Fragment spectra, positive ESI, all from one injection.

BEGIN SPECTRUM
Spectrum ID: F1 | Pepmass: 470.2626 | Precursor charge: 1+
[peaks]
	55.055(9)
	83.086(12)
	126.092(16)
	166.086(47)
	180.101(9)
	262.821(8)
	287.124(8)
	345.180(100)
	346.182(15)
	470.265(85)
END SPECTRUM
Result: Small ions: 126.092 C7H12NO+, 83.086 C6H11+, 55.055 C4H7+. No formula scored well. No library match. Eluted at 3.9 min.

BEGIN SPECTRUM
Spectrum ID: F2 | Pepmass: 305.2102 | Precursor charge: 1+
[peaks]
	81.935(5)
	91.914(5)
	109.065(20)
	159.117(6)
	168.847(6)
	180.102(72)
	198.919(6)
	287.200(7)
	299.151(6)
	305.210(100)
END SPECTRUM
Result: Ion formula C19H29O3+; adduct and structure open. This scan alone may not settle the call. Eluted at 3.9 min.

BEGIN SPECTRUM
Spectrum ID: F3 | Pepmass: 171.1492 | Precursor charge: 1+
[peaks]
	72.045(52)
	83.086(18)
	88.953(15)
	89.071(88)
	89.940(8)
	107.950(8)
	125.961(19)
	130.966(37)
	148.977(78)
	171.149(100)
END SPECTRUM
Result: Tentatively 3-Cyclohexyl-1,1-dimethylurea, CN(C)C(=O)NC1CCCCC1 (C9H18N2O, [M+H]+). Eluted at 3.9 min.
Peak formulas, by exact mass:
- 72.045: C3H6NO+ (loss of C6H13N)
- 83.086: C6H11+ (loss of C3H8N2O)
- 89.071: C3H9N2O+ (loss of C6H10)
- 171.149: C9H19N2O+ precursor
Structure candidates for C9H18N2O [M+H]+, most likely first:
- 3-Cyclohexyl-1,1-dimethylurea, CN(C)C(=O)NC1CCCCC1 (0.59)
- something else (0.41)

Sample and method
Sample origin: Rattus
Acquired on: Q Exactive
Preparation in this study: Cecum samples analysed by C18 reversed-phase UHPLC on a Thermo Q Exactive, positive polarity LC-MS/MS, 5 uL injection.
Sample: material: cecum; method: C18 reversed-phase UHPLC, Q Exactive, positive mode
Dataset: SEED - Rat Cecum
